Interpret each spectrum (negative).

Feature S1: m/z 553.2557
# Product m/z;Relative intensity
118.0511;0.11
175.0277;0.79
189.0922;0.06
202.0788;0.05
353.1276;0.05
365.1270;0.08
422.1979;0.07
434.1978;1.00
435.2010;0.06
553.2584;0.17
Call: Tentative formulas, best first: C30H37N2O8- (93% of fragment height). The first would be C30H38N2O8 as [M-H]-. If C30H37N2O8-: fragments: 434.1978 C26H28NO5-, 422.1979 C25H28NO5-, 189.0922 C12H13O2-, 118.0511 C4H8NO3-.

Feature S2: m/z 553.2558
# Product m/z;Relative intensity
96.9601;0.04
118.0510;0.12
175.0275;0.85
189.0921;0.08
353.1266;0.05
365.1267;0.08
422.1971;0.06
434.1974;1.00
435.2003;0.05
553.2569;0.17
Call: Tentative formulas, best first: C30H37N2O8- (89% of fragment height). The first would be C30H38N2O8 as [M-H]-. If C30H37N2O8-: main product ions: 434.1974 C26H28NO5-, 422.1971 C25H28NO5-, 189.0921 C12H13O2-, 118.0510 C4H8NO3-.

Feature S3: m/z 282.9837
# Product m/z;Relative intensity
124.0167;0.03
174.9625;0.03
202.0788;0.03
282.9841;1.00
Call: Likely formula C12H9ClO4S ([M-H]-, ion C12H8ClO4S-).
Peaks:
- 124.0167 = C6H4O3-•
- 174.9625 = C6H4ClO2S- (C6H4O2 lost)
- 282.9841 = precursor
Possible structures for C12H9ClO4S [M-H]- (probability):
- 4-(4-chlorophenyl)sulfonylbenzene-1,2-diol, O=S(=O)(c1ccc(Cl)cc1)c1ccc(O)c(O)c1: 0.39
- 3-(4-chlorophenyl)sulfonylbenzene-1,2-diol, O=S(=O)(c1ccc(Cl)cc1)c1cccc(O)c1O: 0.17
- 2-(4-chlorophenyl)sulfonylbenzene-1,4-diol, O=S(=O)(c1ccc(Cl)cc1)c1cc(O)ccc1O: 0.03
- none of these: 0.41

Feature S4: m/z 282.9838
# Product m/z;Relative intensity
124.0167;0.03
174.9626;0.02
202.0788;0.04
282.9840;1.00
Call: Likely formula C12H9ClO4S ([M-H]-, ion C12H8ClO4S-).
Peaks:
- 124.0167 = C6H4O3-•
- 174.9626 = C6H4ClO2S- (C6H4O2 lost)
- 282.9840 = precursor
Possible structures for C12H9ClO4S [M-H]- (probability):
- 4-(4-chlorophenyl)sulfonylbenzene-1,2-diol, O=S(=O)(c1ccc(Cl)cc1)c1ccc(O)c(O)c1: 0.39
- 3-(4-chlorophenyl)sulfonylbenzene-1,2-diol, O=S(=O)(c1ccc(Cl)cc1)c1cccc(O)c1O: 0.17
- 2-(4-chlorophenyl)sulfonylbenzene-1,4-diol, O=S(=O)(c1ccc(Cl)cc1)c1cc(O)ccc1O: 0.03
- none of these: 0.41

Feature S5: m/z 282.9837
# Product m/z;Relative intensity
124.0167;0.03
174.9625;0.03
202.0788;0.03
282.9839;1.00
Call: Likely formula C12H9ClO4S ([M-H]-, ion C12H8ClO4S-).
Peaks:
- 124.0167 = C6H4O3-•
- 174.9625 = C6H4ClO2S- (C6H4O2 lost)
- 282.9839 = precursor
Possible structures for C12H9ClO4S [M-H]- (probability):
- 4-(4-chlorophenyl)sulfonylbenzene-1,2-diol, O=S(=O)(c1ccc(Cl)cc1)c1ccc(O)c(O)c1: 0.39
- 3-(4-chlorophenyl)sulfonylbenzene-1,2-diol, O=S(=O)(c1ccc(Cl)cc1)c1cccc(O)c1O: 0.17
- 2-(4-chlorophenyl)sulfonylbenzene-1,4-diol, O=S(=O)(c1ccc(Cl)cc1)c1cc(O)ccc1O: 0.03
- none of these: 0.41

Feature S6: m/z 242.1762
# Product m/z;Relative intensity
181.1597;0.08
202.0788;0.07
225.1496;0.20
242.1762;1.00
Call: Likely formula C13H25NO3 ([M-H]-, ion C13H24NO3-).
Peaks:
- 181.1597 = C12H21O- (CH3NO2 lost)
- 225.1496 = C13H21O3- (NH3 lost)
- 242.1762 = precursor

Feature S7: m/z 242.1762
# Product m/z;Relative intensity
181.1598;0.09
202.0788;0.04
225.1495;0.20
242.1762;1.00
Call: Likely formula C13H25NO3 ([M-H]-, ion C13H24NO3-).
Peaks:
- 181.1598 = C12H21O- (CH3NO2 lost)
- 225.1495 = C13H21O3- (NH3 lost)
- 242.1762 = precursor

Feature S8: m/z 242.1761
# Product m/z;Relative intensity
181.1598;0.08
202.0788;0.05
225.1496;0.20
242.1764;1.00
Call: Likely formula C13H25NO3 ([M-H]-, ion C13H24NO3-).
Peaks:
- 181.1598 = C12H21O- (CH3NO2 lost)
- 225.1496 = C13H21O3- (NH3 lost)
- 242.1764 = precursor

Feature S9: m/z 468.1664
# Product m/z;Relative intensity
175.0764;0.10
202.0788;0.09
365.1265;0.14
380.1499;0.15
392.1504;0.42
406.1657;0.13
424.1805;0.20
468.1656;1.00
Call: Likely formula C25H27NO8 ([M-H]-, ion C25H26NO8-).
Peaks:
- 175.0764 = C11H11O2-
- 365.1265 = C21H19NO5-•
- 380.1499 = C22H22NO5- (C3H4O3 lost)
- 392.1504 = C23H22NO5- (C2H4O3 lost)
- 406.1657 = C24H24NO5- (CH2O3 lost)
- 468.1656 = precursor

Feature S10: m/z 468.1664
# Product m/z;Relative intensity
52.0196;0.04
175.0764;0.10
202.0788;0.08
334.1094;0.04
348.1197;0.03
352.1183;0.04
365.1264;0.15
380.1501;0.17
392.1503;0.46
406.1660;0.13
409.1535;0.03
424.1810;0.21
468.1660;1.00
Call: Likely formula C25H27NO8 ([M-H]-, ion C25H26NO8-).
Peaks:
- 52.0196 = C3H2N-
- 175.0764 = C11H11O2-
- 334.1094 = C20H16NO4- (C5H10O4 lost)
- 352.1183 = C20H18NO5- (C5H8O3 lost)
- 365.1264 = C21H19NO5-•
- 380.1501 = C22H22NO5- (C3H4O3 lost)
- 392.1503 = C23H22NO5- (C2H4O3 lost)
- 406.1660 = C24H24NO5- (CH2O3 lost)
- 468.1660 = precursor

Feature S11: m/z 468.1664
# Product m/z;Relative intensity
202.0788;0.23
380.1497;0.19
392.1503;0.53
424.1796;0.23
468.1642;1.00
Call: Likely formula C25H27NO8 ([M-H]-, ion C25H26NO8-).
Peaks:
- 380.1497 = C22H22NO5- (C3H4O3 lost)
- 392.1503 = C23H22NO5- (C2H4O3 lost)
- 468.1642 = precursor

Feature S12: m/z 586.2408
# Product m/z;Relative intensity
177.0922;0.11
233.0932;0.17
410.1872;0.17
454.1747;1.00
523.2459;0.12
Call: Tentative formulas, best first: C29H36N3O10- (100% of fragment height).

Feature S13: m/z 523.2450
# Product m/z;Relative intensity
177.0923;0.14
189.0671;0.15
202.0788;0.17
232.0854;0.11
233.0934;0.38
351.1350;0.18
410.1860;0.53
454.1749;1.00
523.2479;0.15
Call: Ion formula probably C29H35N2O7-.
Peaks:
- 177.0923 = C11H13O2-
- 189.0671 = C10H9N2O2-
- 232.0854 = C12H12N2O3-•
- 233.0934 = C12H13N2O3-
- 351.1350 = C20H19N2O4- (C9H16O3 lost)
- 410.1860 = C23H26N2O5-•
- 454.1749 = C24H26N2O7-•
- 523.2479 = precursor

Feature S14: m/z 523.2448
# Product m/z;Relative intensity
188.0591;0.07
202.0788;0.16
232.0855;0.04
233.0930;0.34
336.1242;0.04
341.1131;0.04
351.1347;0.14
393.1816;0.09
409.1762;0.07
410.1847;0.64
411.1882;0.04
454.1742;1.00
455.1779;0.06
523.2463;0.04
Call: Ion formula probably C29H35N2O7-.
Peaks:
- 233.0930 = C12H13N2O3-
- 351.1347 = C20H19N2O4- (C9H16O3 lost)
- 393.1816 = C23H25N2O4- (C6H10O3 lost)
- 409.1762 = C23H25N2O5- (C6H10O2 lost)
- 410.1847 = C23H26N2O5-•
- 454.1742 = C24H26N2O7-•
- 523.2463 = precursor

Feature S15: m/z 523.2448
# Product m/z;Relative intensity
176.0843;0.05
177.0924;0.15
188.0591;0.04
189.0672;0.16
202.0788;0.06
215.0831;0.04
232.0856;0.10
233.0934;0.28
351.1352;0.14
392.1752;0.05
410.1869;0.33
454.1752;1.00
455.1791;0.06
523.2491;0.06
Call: Ion formula probably C29H35N2O7-.
Peaks:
- 177.0924 = C11H13O2-
- 189.0672 = C10H9N2O2-
- 215.0831 = C12H11N2O2-
- 233.0934 = C12H13N2O3-
- 351.1352 = C20H19N2O4- (C9H16O3 lost)
- 454.1752 = C24H26N2O7-•
- 523.2491 = precursor

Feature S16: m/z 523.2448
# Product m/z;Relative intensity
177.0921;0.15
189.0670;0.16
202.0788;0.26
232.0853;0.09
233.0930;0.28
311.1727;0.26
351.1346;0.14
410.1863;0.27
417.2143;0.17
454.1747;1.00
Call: Ion formula probably C29H35N2O7-.
Peaks:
- 177.0921 = C11H13O2-
- 189.0670 = C10H9N2O2-
- 233.0930 = C12H13N2O3-
- 351.1346 = C20H19N2O4- (C9H16O3 lost)
- 454.1747 = C24H26N2O7-•

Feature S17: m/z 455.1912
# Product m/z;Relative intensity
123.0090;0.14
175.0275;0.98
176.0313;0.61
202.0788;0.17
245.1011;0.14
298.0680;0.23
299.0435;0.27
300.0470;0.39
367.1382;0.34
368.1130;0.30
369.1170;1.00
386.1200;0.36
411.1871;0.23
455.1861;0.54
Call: Ion formula probably C25H28NO7-. What was isolated is the M+1 isotope of that ion.

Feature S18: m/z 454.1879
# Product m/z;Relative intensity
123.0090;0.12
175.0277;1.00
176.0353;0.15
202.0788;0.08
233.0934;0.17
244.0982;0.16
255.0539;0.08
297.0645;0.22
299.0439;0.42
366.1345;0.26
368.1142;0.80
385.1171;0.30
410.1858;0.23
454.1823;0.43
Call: Likely formula C25H29NO7 ([M-H]-, ion C25H28NO7-).
Peaks:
- 175.0277 = C9H5NO3-•
- 176.0353 = C9H6NO3-
- 244.0982 = C14H14NO3-
- 297.0645 = C16H11NO5-•
- 299.0439 = C15H9NO6-•
- 366.1345 = C21H20NO5- (C4H8O2 lost)
- 368.1142 = C20H18NO6- (C5H10O lost)
- 385.1171 = C20H19NO7-•
- 454.1823 = precursor

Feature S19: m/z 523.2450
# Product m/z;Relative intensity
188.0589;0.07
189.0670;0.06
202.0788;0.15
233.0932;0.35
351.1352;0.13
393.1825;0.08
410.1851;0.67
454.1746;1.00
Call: Ion formula probably C29H35N2O7-.
Peaks:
- 189.0670 = C10H9N2O2-
- 233.0932 = C12H13N2O3-
- 351.1352 = C20H19N2O4- (C9H16O3 lost)
- 393.1825 = C23H25N2O4- (C6H10O3 lost)
- 410.1851 = C23H26N2O5-•
- 454.1746 = C24H26N2O7-•

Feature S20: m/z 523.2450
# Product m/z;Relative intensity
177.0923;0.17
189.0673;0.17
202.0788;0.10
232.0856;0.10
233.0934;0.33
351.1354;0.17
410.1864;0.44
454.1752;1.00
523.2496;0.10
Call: Ion formula probably C29H35N2O7-.
Peaks:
- 177.0923 = C11H13O2-
- 189.0673 = C10H9N2O2-
- 232.0856 = C12H12N2O3-•
- 233.0934 = C12H13N2O3-
- 351.1354 = C20H19N2O4- (C9H16O3 lost)
- 454.1752 = C24H26N2O7-•
- 523.2496 = precursor

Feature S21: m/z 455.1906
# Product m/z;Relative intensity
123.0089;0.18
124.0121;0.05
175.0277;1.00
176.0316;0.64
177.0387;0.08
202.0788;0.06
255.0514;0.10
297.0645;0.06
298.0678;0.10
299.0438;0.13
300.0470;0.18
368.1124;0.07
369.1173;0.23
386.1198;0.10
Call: Ion formula probably C25H28NO7-. What was isolated is the M+1 isotope of that ion.

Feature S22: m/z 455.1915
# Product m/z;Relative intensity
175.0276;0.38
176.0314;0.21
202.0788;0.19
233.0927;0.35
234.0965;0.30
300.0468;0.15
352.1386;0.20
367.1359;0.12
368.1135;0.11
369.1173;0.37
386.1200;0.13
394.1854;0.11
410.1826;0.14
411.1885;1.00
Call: Ion formula probably C25H28NO7-. What was isolated is the M+1 isotope of that ion.

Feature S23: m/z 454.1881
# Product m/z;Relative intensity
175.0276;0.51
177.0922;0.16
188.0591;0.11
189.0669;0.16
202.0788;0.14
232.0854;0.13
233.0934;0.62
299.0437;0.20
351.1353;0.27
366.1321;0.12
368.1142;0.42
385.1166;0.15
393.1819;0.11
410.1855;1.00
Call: Ion formula probably C25H28NO7-. A better scan would help confirm this.

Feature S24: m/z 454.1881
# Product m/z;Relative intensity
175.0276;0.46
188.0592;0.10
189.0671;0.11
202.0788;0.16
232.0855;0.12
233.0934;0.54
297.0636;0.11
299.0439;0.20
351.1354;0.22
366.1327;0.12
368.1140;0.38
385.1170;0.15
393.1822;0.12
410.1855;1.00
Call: Ion formula probably C25H28NO7-. A better scan would help confirm this.

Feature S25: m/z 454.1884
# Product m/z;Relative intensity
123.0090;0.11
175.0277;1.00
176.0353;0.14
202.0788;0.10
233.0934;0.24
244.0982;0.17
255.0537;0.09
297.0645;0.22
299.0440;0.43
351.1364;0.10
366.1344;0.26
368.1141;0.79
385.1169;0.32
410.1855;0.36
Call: Likely formula C25H29NO7 ([M-H]-, ion C25H28NO7-).
Peaks:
- 175.0277 = C9H5NO3-•
- 176.0353 = C9H6NO3-
- 244.0982 = C14H14NO3-
- 297.0645 = C16H11NO5-•
- 299.0440 = C15H9NO6-•
- 366.1344 = C21H20NO5- (C4H8O2 lost)
- 368.1141 = C20H18NO6- (C5H10O lost)
- 385.1169 = C20H19NO7-•

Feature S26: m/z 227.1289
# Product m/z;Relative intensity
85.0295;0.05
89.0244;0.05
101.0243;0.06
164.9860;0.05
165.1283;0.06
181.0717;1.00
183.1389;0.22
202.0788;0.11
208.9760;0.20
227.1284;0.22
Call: Likely formula C12H20O4 ([M-H]-, ion C12H19O4-). Much of the strong signal is not assigned to this ion.

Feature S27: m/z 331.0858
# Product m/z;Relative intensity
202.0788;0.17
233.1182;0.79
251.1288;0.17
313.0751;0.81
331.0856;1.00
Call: Ion formula probably C14H19O7S-.
Peaks:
- 233.1182 = C14H17O3- (H2O4S lost)
- 251.1288 = C14H19O4- (SO3 lost)
- 313.0751 = C14H17O6S- (H2O lost)
- 331.0856 = precursor
Possible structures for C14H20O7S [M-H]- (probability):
- O=C(O)CCCCCCc1cccc(OS(=O)(=O)O)c1CO (in silico): 0.10
- none of these: 0.90

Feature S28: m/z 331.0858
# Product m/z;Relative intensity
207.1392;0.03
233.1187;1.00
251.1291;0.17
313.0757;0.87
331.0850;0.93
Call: Ion formula probably C14H19O7S-.
Peaks:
- 233.1187 = C14H17O3- (H2O4S lost)
- 251.1291 = C14H19O4- (SO3 lost)
- 313.0757 = C14H17O6S- (H2O lost)
- 331.0850 = precursor
Possible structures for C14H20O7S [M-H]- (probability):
- O=C(O)CCCCCCc1cccc(OS(=O)(=O)O)c1CO (in silico): 0.10
- none of these: 0.90

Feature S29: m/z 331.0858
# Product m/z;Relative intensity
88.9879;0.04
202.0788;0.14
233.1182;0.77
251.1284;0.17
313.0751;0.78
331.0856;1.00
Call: Ion formula probably C14H19O7S-.
Peaks:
- 88.9879 = C2HO4-
- 233.1182 = C14H17O3- (H2O4S lost)
- 251.1284 = C14H19O4- (SO3 lost)
- 313.0751 = C14H17O6S- (H2O lost)
- 331.0856 = precursor
Possible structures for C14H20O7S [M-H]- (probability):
- O=C(O)CCCCCCc1cccc(OS(=O)(=O)O)c1CO (in silico): 0.10
- none of these: 0.90
